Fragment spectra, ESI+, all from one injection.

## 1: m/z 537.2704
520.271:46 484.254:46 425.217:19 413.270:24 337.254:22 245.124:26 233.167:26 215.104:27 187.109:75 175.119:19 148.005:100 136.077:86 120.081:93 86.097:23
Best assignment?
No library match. Formula: undetermined. Low-mass fragments fit 86.097 C5H12N+. Commonly read as 86.097 (leucine or isoleucine immonium), though other structures fit. tR 263 s.

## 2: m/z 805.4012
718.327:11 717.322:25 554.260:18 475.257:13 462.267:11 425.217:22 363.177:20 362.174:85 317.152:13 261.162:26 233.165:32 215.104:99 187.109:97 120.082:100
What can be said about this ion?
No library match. Formula: undetermined. tR 264 s.

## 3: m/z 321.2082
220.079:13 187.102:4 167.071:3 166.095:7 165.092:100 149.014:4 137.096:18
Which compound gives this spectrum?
Tentatively 5'-Carboxy-alpha-chromanol, Cc1c(C)c2c(c(C)c1O)CCC(C)(CCCC(C)C(=O)O)O2 (C19H28O4, [M+H]+). A better scan would help confirm this. (p = 0.58). tR 280 s.
Annotated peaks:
- 137.096 C9H13O+ (C10H16O3 lost)
- 165.092 C10H13O2+ (C9H16O2 lost)
Ranked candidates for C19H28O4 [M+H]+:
- 5'-Carboxy-alpha-chromanol, Cc1c(C)c2c(c(C)c1O)CCC(C)(CCCC(C)C(=O)O)O2: 0.58
- Cc1c(C)c2c(c(C)c1O)CCC(C)(CCC(=O)OC(C)C)O2: 0.05
- something else: 0.37

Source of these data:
Sample origin: Mus musculus
Acquired on: impact
Preparation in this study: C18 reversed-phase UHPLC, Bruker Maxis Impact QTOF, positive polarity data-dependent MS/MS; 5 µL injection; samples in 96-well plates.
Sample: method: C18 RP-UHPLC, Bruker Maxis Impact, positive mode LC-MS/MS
